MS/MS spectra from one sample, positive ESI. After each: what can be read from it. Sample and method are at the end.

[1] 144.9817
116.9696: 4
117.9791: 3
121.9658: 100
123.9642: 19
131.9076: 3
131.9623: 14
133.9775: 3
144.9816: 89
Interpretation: Likely inorganic or metal-containing ion. Retention time: 810 s.

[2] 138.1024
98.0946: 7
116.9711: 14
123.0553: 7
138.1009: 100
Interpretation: Tentative composition C7H12N3+. A better scan would help confirm this. Retention time: 804 s.

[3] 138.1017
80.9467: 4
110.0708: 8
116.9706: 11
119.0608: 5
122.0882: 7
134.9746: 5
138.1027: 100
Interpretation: Tentative composition C7H12N3+. A better scan would help confirm this. Retention time: 805 s.

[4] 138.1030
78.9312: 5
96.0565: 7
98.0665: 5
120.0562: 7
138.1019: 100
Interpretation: C7H12N3+; most likely C7H11N3 as [M+H]+. No structure assigned. Retention time: 808 s.

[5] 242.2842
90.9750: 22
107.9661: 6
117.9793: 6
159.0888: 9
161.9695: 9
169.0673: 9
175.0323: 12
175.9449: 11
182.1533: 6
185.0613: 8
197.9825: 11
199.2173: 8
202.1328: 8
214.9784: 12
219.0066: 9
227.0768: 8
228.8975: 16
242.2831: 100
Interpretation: Tentative composition C16H36N+. Retention time: 810 s.

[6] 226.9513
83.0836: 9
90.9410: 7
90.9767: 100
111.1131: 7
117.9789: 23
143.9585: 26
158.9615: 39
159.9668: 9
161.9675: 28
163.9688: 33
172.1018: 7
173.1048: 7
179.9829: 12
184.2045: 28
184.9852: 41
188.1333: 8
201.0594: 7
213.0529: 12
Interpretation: Likely inorganic or metal-containing ion. A better scan would help confirm this. Retention time: 801 s.

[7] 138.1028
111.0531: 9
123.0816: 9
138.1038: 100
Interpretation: Composition C7H12N3+; not identified further. A better scan would help confirm this. Retention time: 807 s.

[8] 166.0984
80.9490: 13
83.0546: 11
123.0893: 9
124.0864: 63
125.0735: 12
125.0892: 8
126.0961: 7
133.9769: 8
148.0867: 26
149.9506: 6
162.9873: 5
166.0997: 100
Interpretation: Precursor loses H2O to 148.0867. Candidate ion formulas, none certain: C8H12N3O+ (score 0.23, explains 33%). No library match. Retention time: 804 s.

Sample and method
Species: Citrus sinensis
Instrument: maXis 4G
Preparation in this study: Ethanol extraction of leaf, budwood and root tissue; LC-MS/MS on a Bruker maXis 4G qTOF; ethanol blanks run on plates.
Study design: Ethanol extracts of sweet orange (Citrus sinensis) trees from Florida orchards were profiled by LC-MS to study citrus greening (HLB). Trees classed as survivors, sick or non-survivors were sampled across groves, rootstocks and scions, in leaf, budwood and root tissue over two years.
Extract: ethanol
Genotype: rootstock Sour Orange
Disease rating: 3
Setting: orchard grove
Health: Sick
Strain: Parson Brown scion
Material: Budwood
Data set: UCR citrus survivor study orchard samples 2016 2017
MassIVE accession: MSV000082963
